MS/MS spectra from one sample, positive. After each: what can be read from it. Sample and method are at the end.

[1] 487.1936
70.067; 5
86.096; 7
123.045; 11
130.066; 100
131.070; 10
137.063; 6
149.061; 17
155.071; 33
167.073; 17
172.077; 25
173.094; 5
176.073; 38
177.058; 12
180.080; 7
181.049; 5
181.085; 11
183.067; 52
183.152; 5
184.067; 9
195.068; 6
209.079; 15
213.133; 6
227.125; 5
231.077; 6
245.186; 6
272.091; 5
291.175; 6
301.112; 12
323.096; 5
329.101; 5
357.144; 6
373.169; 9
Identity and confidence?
Best ion formula, uncertain: C21H31N2O11+. This ion alone may not settle the call. Confidence 0.67. Eluted at 3.2 min.
Assigned peaks: 357.144 = C13H25O11+; 329.101 = C13H17N2O8+; 323.096 = C19H15O5+; 227.125 = C7H19N2O6+; 209.079 = C6H13N2O6+; 195.068 = C10H11O4+; 183.152 = C10H19N2O+; 183.067 = C9H11O4+; 181.085 = C5H13N2O5+; 181.049 = C4H9N2O6+; 177.058 = C13H7N+•; 176.073 = C10H10NO2+; 173.094 = C7H13N2O3+; 172.077 = C11H10NO+; 155.071 = C8H11O3+; 149.061 = C9H9O2+; 130.066 = C9H8N+; 123.045 = C7H7O2+; 86.096 = C5H12N+

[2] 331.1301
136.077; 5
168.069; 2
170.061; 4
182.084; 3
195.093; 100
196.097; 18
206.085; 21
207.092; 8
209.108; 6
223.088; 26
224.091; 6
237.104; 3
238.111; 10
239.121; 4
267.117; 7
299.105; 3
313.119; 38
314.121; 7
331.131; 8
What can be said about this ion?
Best ion formula, uncertain: C17H19N2O5+. Confidence 0.56. Eluted at 3.2 min.
Assigned peaks: 331.131 = precursor; 313.119 = C17H17N2O4+ (loss of H2O); 267.117 = C16H15N2O2+ (loss of CH2O2 + H2O); 239.121 = C15H15N2O+ (loss of C2H4O4); 223.088 = C14H11N2O+; 209.108 = C14H13N2+; 206.085 = C14H10N2+•; 195.093 = C13H11N2+; 136.077 = C8H10NO+

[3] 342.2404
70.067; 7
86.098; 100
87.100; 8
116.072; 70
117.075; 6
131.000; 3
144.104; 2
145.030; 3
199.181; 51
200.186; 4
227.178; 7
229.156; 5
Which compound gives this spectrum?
[M+H]+ of C17H31N3O4; a weak lead is Ile-Ile-Pro, CCC(C)C(N)C(=O)NC(C(=O)N1CCCC1C(=O)O)C(C)CC or something close to it. Class: Carboxylic acids and derivatives. Confidence 0.52. Eluted at 3.2 min.
Assigned peaks: 229.156 = C11H21N2O3+; 227.178 = C12H23N2O2+; 199.181 = C11H23N2O+; 116.072 = C5H10NO2+; 86.098 = C5H12N+; 70.067 = C4H8N+
Ranked candidates for C17H31N3O4 [M+H]+: Ile-Ile-Pro, CCC(C)C(N)C(=O)NC(C(=O)N1CCCC1C(=O)O)C(C)CC, p=0.25; Ile-Leu-Pro, CCC(C)C(N)C(=O)NC(CC(C)C)C(=O)N1CCCC1C(=O)O, p=0.08; Leu-Ile-Pro, CCC(C)C(NC(=O)C(N)CC(C)C)C(=O)N1CCCC1C(=O)O, p=0.05; Leu-Leu-Pro, CC(C)CC(N)C(=O)NC(CC(C)C)C(=O)N1CCCC1C(=O)O, p=0.05; not listed, p=0.57

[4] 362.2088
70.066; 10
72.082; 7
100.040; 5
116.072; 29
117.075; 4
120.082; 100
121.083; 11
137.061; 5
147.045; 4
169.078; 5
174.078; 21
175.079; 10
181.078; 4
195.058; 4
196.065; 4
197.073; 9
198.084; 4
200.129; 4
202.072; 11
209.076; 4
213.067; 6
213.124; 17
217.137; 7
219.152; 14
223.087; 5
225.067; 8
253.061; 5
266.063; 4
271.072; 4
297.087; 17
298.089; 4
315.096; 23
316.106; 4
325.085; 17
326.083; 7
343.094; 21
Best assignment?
[M+H]+ of C19H27N3O4; a weak lead is Phe-Val-Pro, CC(C)C(NC(=O)C(N)Cc1ccccc1)C(=O)N1CCCC1C(=O)O or something close to it. Class: Carboxylic acids and derivatives. Confidence 0.51. Eluted at 3.3 min.
Assigned peaks: 219.152 = C13H19N2O+; 217.137 = C13H17N2O+; 213.124 = C10H17N2O3+; 197.073 = C12H9N2O+; 195.058 = C12H7N2O+; 181.078 = C12H9N2+; 174.078 = C7H12NO4+; 169.078 = C11H9N2+; 137.061 = C8H9O2+; 120.082 = C8H10N+; 116.072 = C5H10NO2+; 100.040 = C4H6NO2+; 72.082 = C4H10N+; 70.066 = C4H8N+
Ranked candidates for C19H27N3O4 [M+H]+: Phe-Val-Pro, CC(C)C(NC(=O)C(N)Cc1ccccc1)C(=O)N1CCCC1C(=O)O, p=0.51; Val-Phe-Pro, CC(C)C(N)C(=O)NC(Cc1ccccc1)C(=O)N1CCCC1C(=O)O, p=0.04; not listed, p=0.45

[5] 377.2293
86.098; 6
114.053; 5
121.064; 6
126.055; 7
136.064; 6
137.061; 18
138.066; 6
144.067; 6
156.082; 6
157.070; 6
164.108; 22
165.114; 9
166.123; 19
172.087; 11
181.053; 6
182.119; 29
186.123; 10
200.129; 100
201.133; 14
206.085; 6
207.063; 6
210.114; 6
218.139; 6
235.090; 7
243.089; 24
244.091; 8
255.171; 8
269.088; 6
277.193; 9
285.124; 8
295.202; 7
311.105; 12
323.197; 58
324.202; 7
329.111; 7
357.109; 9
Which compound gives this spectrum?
Likely formula C17H32N2O7 ([M+H]+, ion C17H33N2O7+). Confidence 0.76. Eluted at 3.3 min.
Assigned peaks: 277.193 = C16H25N2O2+; 218.139 = C10H20NO4+; 207.063 = C6H11N2O6+; 200.129 = C10H18NO3+; 182.119 = C10H16NO2+; 166.123 = C10H16NO+; 164.108 = C10H14NO+; 156.082 = C11H10N+; 144.067 = C6H10NO3+; 137.061 = C8H9O2+; 126.055 = C6H8NO2+; 86.098 = C5H12N+

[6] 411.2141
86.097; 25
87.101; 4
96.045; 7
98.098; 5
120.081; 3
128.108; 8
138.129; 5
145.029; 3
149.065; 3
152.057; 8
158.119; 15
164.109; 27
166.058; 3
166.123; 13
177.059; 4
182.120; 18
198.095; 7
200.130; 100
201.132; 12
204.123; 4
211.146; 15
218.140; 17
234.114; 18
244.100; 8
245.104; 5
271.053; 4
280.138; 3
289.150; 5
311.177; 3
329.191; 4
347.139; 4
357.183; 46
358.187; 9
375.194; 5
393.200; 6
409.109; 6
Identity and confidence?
Mass differences fit 3 H2O to 357.183. By mass alone: 164.109 C10H14NO+, 138.129 C9H16N+, 86.097 C5H12N+. Eluted at 3.4 min.

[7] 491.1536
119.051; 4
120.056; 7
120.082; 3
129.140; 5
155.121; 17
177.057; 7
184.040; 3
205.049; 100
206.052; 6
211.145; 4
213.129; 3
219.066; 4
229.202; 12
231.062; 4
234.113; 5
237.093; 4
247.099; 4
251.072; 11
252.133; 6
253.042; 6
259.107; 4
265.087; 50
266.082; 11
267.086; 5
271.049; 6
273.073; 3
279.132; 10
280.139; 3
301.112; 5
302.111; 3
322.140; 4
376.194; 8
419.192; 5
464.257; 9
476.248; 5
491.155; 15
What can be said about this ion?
Best ion formula, uncertain: C22H28NaO11+. This ion alone may not settle the call. Confidence 0.55. Eluted at 3.4 min.
Assigned peaks: 491.155 = precursor; 271.049 = C11H11O8+; 267.086 = C11H16NaO6+; 266.082 = C13H14O6+•; 247.099 = C14H15O4+; 237.093 = C16H13O2+; 205.049 = C9H10NaO4+; 177.057 = C10H9O3+

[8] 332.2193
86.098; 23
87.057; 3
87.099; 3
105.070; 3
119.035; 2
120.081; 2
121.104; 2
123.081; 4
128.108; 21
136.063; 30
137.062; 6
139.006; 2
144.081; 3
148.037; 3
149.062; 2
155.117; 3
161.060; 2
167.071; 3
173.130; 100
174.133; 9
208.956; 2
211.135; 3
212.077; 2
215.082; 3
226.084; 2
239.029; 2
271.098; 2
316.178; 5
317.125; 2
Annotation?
Best ion formula, uncertain: C15H30N3O5+. Confidence 0.52. Eluted at 3.4 min.
Assigned peaks: 173.130 = C8H17N2O2+; 128.108 = C7H14NO+; 86.098 = C5H12N+
Ranked candidates for C15H29N3O5 [M+H]+: Ser-Ile-Ile, CCC(C)C(NC(=O)C(NC(=O)C(N)CO)C(C)CC)C(=O)O, p=0.16; Ser-Leu-Leu, CC(C)CC(NC(=O)C(CC(C)C)NC(=O)C(N)CO)C(=O)O, p=0.07; Thr-Val-Ile, CCC(C)C(NC(=O)C(NC(=O)C(N)C(C)O)C(C)C)C(=O)O, p=0.06; Ser-Ile-Leu, CCC(C)C(NC(=O)C(N)CO)C(=O)NC(CC(C)C)C(=O)O, p=0.06; Ser-Leu-Ile, CCC(C)C(NC(=O)C(CC(C)C)NC(=O)C(N)CO)C(=O)O, p=0.06; not listed, p=0.59

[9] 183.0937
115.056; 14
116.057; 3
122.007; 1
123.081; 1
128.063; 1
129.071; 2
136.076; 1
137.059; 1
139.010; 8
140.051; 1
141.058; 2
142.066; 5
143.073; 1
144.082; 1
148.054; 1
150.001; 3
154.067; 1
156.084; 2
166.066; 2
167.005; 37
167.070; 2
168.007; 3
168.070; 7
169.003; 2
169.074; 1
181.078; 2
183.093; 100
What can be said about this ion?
Best ion formula, uncertain: C12H11N2+. Eluted at 3.4 min.

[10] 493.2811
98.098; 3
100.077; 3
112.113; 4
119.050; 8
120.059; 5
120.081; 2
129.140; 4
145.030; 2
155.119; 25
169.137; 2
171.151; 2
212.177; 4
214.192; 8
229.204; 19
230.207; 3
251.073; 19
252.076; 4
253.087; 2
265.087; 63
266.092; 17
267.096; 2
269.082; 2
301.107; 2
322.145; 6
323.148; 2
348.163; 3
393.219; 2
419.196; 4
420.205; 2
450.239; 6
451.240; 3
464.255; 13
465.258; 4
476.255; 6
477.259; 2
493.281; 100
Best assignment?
Tentative formulas, best first: C23H37N6O6+, score 0.11. By mass alone: 129.140 C7H17N2+, 112.113 C7H14N+, 98.098 C6H12N+. Eluted at 3.5 min.

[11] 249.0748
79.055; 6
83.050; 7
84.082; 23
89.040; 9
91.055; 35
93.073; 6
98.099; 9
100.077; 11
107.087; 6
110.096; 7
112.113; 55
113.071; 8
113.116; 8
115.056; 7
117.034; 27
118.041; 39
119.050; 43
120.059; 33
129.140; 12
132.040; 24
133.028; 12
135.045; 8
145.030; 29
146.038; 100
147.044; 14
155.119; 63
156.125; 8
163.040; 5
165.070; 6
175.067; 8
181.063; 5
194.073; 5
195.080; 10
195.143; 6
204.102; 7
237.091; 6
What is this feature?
By mass alone: 107.087 C8H11+, 91.055 C7H7+, 89.040 C7H5+, 84.082 C5H10N+, 79.055 C6H7+. Eluted at 3.5 min.

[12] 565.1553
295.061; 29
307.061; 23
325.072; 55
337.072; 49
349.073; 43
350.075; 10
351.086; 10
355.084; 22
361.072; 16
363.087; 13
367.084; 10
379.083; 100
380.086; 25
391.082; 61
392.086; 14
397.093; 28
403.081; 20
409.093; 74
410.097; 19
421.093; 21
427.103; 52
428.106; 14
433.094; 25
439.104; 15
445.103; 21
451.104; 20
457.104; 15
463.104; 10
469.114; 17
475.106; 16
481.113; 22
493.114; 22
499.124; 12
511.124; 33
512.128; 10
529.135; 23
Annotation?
Composition C26H29O14+; not identified further. Eluted at 3.5 min.

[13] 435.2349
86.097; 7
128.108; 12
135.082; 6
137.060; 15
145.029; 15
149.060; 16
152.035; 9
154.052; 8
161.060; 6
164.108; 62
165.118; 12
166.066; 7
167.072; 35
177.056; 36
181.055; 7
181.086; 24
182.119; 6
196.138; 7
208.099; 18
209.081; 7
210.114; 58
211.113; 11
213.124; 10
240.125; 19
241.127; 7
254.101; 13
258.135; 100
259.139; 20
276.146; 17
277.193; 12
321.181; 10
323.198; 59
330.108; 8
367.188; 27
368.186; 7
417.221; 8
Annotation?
Tentative formulas, best first: C23H35N2O4S+, score 0.43; C19H35N2O9+, score 0.23. By mass alone: 154.052 C7H8NO3+, 86.097 C5H12N+. Eluted at 3.6 min.

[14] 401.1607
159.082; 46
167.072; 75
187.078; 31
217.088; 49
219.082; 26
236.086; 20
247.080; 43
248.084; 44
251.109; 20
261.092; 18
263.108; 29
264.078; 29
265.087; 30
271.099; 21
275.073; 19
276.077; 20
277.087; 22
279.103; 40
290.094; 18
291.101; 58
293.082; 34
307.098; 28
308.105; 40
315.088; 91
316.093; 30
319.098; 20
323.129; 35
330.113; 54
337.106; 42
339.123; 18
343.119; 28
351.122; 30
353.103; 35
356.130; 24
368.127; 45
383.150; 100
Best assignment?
Tentatively syringaresinol, COc1cc(C2OCC3C(c4cc(OC)c(O)c(OC)c4)OCC23)cc(OC)c1O (C22H26O8, [M+H-H2O]+). Confidence 0.53. Eluted at 3.7 min.
Assigned peaks: 383.150 = C22H23O6+ (loss of H2O); 368.127 = C21H20O6+•; 356.130 = C20H20O6+•; 343.119 = C19H19O6+ (loss of C3H6O); 330.113 = C18H18O6+•; 323.129 = C20H19O4+ (loss of C2H6O3); 319.098 = C20H15O4+ (loss of C2H10O3); 315.088 = C17H15O6+ (loss of C5H10O); 308.105 = C19H16O4+•; 307.098 = C19H15O4+ (loss of C3H10O3); 279.103 = C18H15O3+; 271.099 = C16H15O4+; 265.087 = C17H13O3+; 263.108 = C18H15O2+; 251.109 = C17H15O2+; 248.084 = C17H12O2+•; 236.086 = C16H12O2+•; 219.082 = C16H11O+; 217.088 = C13H13O3+; 187.078 = C12H11O2+; 167.072 = C9H11O3+; 159.082 = C11H11O+
Ranked candidates for C22H26O8 [M+H-H2O]+: syringaresinol, COc1cc(C2OCC3C(c4cc(OC)c(O)c(OC)c4)OCC23)cc(OC)c1O, p=0.53; not listed, p=0.47

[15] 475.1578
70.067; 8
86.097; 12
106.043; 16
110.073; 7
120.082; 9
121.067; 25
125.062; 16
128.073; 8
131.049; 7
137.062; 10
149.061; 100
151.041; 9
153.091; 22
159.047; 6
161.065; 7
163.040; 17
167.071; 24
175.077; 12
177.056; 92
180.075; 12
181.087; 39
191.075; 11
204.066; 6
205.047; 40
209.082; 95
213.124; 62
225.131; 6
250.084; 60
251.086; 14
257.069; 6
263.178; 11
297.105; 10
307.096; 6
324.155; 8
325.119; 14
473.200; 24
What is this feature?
By mass alone: 121.067 C8H9O+, 120.082 C8H10N+, 86.097 C5H12N+, 70.067 C4H8N+. Eluted at 3.7 min.

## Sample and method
Organism: Zea mays
Acquired on: maXis
Preparation in this study: Foodomics extraction protocol for silage samples; LC-MS on a maXis QTOF instrument.
Sample: treatment: after ensiling; material: corn silage
Project: Corn silage samples 2017-2018
